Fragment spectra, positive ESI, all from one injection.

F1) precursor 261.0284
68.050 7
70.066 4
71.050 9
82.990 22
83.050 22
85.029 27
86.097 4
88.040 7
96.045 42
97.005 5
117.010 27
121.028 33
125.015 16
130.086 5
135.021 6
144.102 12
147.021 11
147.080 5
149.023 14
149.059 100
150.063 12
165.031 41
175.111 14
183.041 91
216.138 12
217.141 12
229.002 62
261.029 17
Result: Neutral losses: CH4O to 229.002. Small ions: 149.023 C8H5O3+, 121.028 C7H5O2+, 96.045 C5H6NO+, 88.040 C3H6NO2+, 85.029 C4H5O2+, 83.050 C5H7O+. No formula scored well. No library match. Retention 1.9 min.

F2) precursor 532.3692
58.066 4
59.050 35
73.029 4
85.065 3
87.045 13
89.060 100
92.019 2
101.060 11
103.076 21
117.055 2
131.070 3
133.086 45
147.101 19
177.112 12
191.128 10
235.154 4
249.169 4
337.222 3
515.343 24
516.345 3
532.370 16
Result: Ion C24H54NO11+, likely [M+NH4]+ of C24H50O11; structure open. Likely class: Organooxygen compounds. Estimated probability 0.88. Retention 1.8 min.
Annotated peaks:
- 59.050 C3H7O+
- 87.045 C4H7O2+
- 89.060 C4H9O2+
- 101.060 C5H9O2+
- 103.076 C5H11O2+
- 133.086 C6H13O3+
- 147.101 C7H15O3+
- 177.112 C8H17O4+
- 191.128 C9H19O4+
- 515.343 C24H51O11+ (NH3 lost)
- 532.370 C24H54NO11+ (precursor)
Possible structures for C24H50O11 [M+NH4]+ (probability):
- COCCOCCOCCOCCOCCOCCOCCOCCOCCOCCOC(C)C, p=17%
- something else, p=83%

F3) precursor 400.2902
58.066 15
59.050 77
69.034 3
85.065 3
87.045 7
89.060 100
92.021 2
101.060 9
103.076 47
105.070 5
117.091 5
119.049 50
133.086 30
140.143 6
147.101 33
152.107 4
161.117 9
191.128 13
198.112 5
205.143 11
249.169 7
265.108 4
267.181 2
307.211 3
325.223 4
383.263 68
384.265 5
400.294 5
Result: Ion C18H42NO8+, likely [M+NH4]+ of C18H38O8; structure open. Likely class: Organooxygen compounds. Estimated probability 0.81. Retention 1.8 min.
Annotated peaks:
- 59.050 C3H7O+
- 87.045 C4H7O2+
- 89.060 C4H9O2+
- 101.060 C5H9O2+
- 103.076 C5H11O2+
- 105.070 C8H9+
- 117.091 C6H13O2+
- 119.049 C8H7O+
- 133.086 C6H13O3+
- 147.101 C7H15O3+
- 161.117 C8H17O3+
- 191.128 C9H19O4+
- 198.112 C10H16NO3+
- 205.143 C10H21O4+
- 400.294 C18H42NO8+ (precursor)

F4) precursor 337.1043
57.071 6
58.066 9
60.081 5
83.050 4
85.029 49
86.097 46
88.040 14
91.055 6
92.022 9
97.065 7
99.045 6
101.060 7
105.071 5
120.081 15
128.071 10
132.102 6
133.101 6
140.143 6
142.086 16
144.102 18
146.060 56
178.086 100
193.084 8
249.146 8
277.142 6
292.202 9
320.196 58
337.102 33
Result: Small ions: 144.102 C7H14NO2+, 142.086 C7H12NO2+, 133.101 C10H13+, 132.102 C6H14NO2+, 128.071 C6H10NO2+, 120.081 C8H10N+, 105.071 C8H9+, 101.060 C5H9O2+, 99.045 C5H7O2+, 97.065 C6H9O+, 91.055 C7H7+, 88.040 C3H6NO2+, 86.097 C5H12N+, 85.029 C4H5O2+. No formula scored well. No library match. Retention 1.8 min.

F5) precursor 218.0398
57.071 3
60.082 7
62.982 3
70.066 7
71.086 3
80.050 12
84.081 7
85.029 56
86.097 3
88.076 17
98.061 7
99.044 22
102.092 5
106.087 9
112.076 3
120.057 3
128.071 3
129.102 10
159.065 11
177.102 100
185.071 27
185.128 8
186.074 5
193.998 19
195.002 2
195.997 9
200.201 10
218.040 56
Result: No formula scored well. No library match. Retention 1.8 min.

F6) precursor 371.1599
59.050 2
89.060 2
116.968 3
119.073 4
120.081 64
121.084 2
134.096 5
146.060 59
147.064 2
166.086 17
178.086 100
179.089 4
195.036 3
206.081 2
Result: [M+H]+ of C20H22N2O5; probably COC(=O)NC(Cc1ccccc1)C(=O)NC(Cc1ccccc1)C(=O)O or a near isomer. Likely class: Carboxylic acids and derivatives. Estimated probability 0.76. Retention 1.8 min.
Annotated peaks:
- 120.081 C8H10N+
- 134.096 C9H12N+
- 146.060 C9H8NO+
- 166.086 C9H12NO2+
- 178.086 C10H12NO2+
Possible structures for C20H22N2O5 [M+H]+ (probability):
- COC(=O)NC(Cc1ccccc1)C(=O)NC(Cc1ccccc1)C(=O)O, p=76%
- something else, p=24%

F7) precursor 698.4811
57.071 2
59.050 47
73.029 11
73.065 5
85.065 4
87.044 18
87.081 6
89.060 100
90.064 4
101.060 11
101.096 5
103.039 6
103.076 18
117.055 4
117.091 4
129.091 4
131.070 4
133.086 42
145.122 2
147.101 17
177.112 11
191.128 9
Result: Small ions: 133.086 C6H13O3+, 103.076 C5H11O2+, 103.039 C4H7O3+, 101.060 C5H9O2+, 89.060 C4H9O2+, 87.081 C5H11O+, 87.044 C4H7O2+, 73.029 C3H5O2+. No formula scored well. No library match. Retention 1.8 min.

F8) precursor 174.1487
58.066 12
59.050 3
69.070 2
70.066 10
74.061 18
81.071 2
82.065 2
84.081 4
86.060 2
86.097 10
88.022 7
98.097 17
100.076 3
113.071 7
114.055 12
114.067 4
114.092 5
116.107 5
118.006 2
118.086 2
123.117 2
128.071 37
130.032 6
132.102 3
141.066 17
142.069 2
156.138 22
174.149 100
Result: The ion is C9H20NO2+. Estimated probability 0.99. Retention 1.8 min.
Annotated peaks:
- 58.066 C3H8N+
- 59.050 C3H7O+
- 69.070 C5H9+
- 70.066 C4H8N+
- 74.061 C3H8NO+
- 81.071 C6H9+ (C3H11NO2 lost)
- 82.065 C5H8N+ (C4H12O2 lost)
- 84.081 C5H10N+ (C4H10O2 lost)
- 86.060 C4H8NO+ (C5H12O lost)
- 86.097 C5H12N+ (C4H8O2 lost)
- 98.097 C6H12N+ (C3H8O2 lost)
- 100.076 C5H10NO+ (C4H10O lost)
- 114.092 C6H12NO+ (C3H8O lost)
- 116.107 C6H14NO+ (C3H6O lost)
- 118.086 C5H12NO2+ (C4H8 lost)
- 132.102 C6H14NO2+ (C3H6 lost)
- 156.138 C9H18NO+ (H2O lost)
- 174.149 C9H20NO2+ (precursor)

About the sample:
Sample origin: Homo sapiens
Instrument: Q-Exactive MS
Study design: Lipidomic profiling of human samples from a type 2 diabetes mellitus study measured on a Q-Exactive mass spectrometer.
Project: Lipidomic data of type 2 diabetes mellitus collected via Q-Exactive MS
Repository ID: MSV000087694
